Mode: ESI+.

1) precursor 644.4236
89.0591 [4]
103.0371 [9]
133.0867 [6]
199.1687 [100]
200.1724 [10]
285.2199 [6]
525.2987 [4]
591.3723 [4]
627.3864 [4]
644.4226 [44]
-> Likely CCCCCCCCCC(=O)OCCOCCOCCOCCOCCOCCOCCOCCOCCOCC(=O)O (C30H58O13, [M+NH4]+). Likely class: Carboxylic acids and derivatives. (p = 0.75). Retention 345 s.
Peak formulas, by exact mass: 199.1687: C12H23O2+ (*CCOC(=O)CCCCCCCCC); 285.2199: C20H29O+; 644.4226: precursor
Candidates for C30H58O13 [M+NH4]+, with the chance of each: CCCCCCCCCC(=O)OCCOCCOCCOCCOCCOCCOCCOCCOCCOCC(=O)O (75%); something else (25%)

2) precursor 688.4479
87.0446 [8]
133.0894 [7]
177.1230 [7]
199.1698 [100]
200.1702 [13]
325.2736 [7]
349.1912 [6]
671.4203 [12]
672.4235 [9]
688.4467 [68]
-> Tentative composition C32H66NO14+. (p = 0.82). Retention 345 s.
Peak formulas, by exact mass: 87.0446: C4H7O2+; 199.1698: C12H23O2+; 325.2736: C20H37O3+; 671.4203: C32H63O14+ loss of NH3; 688.4467: precursor
Candidates for C32H62O14 [M+NH4]+, with the chance of each: CCCCCCCCCC(=O)OCCOCCOCCOCCOCCOCCOCCOCCOCCOCCOCC(=O)O (11%); CCCCCCCC(=O)OCCOCCOCCOCCOCCOCCOCCOCCOCCOCCOCCOC(C)=O (4%); something else (85%)

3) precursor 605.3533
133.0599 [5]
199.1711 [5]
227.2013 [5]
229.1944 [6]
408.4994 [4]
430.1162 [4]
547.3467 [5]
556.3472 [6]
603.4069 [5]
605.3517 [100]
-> Tentative composition C28H54NaO12+. A better scan would help confirm this. Retention 346 s.

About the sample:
Source: Homo sapiens
Acquired on: maXis impact HD
Material: stool (fecal swab)
Extract: 90% ethanol-water
Method: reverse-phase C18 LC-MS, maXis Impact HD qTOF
Title: American Gut Phase 1 - Metabolomics
